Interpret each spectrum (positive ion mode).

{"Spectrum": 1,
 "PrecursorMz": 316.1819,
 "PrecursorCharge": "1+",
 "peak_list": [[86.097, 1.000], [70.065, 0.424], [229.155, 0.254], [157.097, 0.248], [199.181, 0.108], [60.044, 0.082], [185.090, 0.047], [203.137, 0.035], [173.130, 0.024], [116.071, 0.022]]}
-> By mass alone: 86.097 C5H12N+, 70.065 C4H8N+, 60.044 C2H6NO+. Possible markers: 86.097 (leucine or isoleucine immonium), 70.065 (proline immonium). Retention time: 2.0 min.

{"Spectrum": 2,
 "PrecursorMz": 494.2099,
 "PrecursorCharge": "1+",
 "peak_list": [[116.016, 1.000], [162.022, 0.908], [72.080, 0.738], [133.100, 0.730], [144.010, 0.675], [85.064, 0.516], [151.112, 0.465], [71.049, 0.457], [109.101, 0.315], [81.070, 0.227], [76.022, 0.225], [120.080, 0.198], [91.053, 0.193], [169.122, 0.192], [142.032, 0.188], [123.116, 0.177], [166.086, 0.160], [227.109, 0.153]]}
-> By mass alone: 151.112 C10H15O+, 133.100 C10H13+, 123.116 C9H15+, 120.080 C8H10N+, 109.101 C8H13+, 81.070 C6H9+, 72.080 C4H10N+. Possible markers: 120.080 (phenylalanine immonium). Ranked ion formulas (unconfirmed): C27H32N3O4S+, score 0.13. Retention time: 2.6 min.

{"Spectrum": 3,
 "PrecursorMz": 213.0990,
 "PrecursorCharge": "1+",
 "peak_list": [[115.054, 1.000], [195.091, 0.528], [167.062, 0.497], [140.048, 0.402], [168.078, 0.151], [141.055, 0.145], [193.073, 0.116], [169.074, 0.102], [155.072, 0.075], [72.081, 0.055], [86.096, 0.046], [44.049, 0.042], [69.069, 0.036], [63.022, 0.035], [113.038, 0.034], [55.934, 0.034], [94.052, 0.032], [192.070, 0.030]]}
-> Losses from the precursor: CH3NO to 168.078. By mass alone: 115.054 C9H7+, 72.081 C4H10N+. Retention time: 3.0 min.

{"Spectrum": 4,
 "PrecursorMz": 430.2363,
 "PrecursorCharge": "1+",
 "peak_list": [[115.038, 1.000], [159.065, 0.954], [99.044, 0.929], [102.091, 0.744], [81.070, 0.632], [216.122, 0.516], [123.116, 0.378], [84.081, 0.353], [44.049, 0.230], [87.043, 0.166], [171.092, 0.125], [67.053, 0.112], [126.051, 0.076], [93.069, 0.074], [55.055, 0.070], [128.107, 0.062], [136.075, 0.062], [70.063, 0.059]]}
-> By mass alone: 128.107 C7H14NO+, 123.116 C9H15+, 115.038 C5H7O3+, 93.069 C7H9+, 87.043 C4H7O2+, 84.081 C5H10N+, 81.070 C6H9+, 55.055 C4H7+, 44.049 C2H6N+. Possible markers: 84.081 (lysine or pipecolate immonium). Ranked ion formulas (unconfirmed): C20H36N3O5S+, score 0.17. Retention time: 3.7 min.

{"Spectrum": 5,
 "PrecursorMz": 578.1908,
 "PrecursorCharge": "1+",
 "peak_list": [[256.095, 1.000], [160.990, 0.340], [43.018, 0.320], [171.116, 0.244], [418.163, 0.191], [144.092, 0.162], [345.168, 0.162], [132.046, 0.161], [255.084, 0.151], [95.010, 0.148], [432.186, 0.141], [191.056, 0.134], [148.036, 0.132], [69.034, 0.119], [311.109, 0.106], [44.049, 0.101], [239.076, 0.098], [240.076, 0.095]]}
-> By mass alone: 69.034 C4H5O+, 44.049 C2H6N+, 43.018 C2H3O+. Retention time: 5.5 min.

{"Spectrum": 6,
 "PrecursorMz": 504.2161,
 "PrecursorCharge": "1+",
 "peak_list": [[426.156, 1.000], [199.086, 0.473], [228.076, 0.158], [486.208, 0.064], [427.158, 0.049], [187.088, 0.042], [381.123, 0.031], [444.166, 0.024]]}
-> Unassigned. Retention time: 5.7 min.

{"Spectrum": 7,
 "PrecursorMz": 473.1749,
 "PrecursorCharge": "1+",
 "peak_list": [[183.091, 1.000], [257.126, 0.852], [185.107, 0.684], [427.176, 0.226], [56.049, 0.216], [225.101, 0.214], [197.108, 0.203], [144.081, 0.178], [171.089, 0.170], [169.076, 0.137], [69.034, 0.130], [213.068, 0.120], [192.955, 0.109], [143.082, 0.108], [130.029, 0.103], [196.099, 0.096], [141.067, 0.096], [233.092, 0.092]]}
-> By mass alone: 144.081 C10H10N+, 69.034 C4H5O+, 56.049 C3H6N+. Retention time: 6.3 min.

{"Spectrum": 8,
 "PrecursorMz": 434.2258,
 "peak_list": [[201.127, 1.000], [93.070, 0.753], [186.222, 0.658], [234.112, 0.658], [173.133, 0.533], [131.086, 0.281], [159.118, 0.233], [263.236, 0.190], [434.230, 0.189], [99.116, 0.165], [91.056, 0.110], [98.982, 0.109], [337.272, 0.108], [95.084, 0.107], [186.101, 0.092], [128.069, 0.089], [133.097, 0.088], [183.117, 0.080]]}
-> By mass alone: 173.133 C13H17+, 133.097 C5H13N2O2+, 131.086 C10H11+, 99.116 C7H15+, 93.070 C7H9+. Retention time: 7.4 min.

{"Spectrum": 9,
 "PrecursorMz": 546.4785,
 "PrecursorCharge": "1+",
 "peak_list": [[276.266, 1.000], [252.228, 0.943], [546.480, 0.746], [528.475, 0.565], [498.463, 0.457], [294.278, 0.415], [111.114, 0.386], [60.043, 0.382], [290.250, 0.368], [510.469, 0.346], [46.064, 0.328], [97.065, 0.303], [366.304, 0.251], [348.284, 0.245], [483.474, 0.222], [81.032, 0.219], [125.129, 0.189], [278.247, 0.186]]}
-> By mass alone: 97.065 C6H9O+, 46.064 C2H8N+. Retention time: 9.7 min.

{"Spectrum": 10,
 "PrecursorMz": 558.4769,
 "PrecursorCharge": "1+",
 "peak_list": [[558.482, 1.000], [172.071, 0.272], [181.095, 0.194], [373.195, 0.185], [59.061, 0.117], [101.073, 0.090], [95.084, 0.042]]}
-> By mass alone: 172.071 C6H10N3O3+, 59.061 C2H7N2+. Retention time: 10.4 min.

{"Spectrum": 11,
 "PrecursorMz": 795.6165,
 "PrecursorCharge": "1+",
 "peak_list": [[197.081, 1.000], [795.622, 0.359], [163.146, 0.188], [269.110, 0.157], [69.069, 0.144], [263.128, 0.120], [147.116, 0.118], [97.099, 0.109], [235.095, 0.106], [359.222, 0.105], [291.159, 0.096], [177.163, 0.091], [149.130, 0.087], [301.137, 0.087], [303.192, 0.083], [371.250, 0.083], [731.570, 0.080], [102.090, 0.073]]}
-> By mass alone: 147.116 C11H15+, 69.069 C5H9+. Retention time: 11.8 min.

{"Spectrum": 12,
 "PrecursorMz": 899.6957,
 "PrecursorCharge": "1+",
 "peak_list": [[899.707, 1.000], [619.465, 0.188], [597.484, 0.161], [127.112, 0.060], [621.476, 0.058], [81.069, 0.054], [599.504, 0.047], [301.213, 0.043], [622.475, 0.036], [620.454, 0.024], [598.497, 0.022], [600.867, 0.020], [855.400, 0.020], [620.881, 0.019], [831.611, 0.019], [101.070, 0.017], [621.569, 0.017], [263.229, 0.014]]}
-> By mass alone: 101.070 C4H9N2O+, 81.069 C6H9+. Retention time: 11.9 min.

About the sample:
Organism or sample type: Penicillium atrosanguineum
Mass spectrometer: 6545 Q-TOF LC/MS
Study design: Penicillium atrosanguineum was grown on various growth media and carbon sources to find what triggers production of the radical phoenicin. Extracts were analysed by LC-MS and molecular networking.
Preparation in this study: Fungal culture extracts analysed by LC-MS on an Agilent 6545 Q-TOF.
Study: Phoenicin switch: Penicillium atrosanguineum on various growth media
